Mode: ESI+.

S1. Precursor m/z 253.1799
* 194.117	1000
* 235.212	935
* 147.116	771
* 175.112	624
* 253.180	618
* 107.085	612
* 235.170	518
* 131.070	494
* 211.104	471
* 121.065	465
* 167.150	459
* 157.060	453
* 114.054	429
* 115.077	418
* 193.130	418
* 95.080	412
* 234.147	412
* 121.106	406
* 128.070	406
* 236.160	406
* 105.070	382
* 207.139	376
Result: The ion is C15H25O3+. Some main peaks are unassigned, so the spectrum may be mixed. RT = 3.9 min

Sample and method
Organism or sample type: Homo sapiens
Mass spectrometer: maXis
Preparation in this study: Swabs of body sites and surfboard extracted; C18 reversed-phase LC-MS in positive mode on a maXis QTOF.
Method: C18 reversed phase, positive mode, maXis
Material: skin swab: Mouth
Title: Surferbiome Ireland
Keywords: surfer, american gut
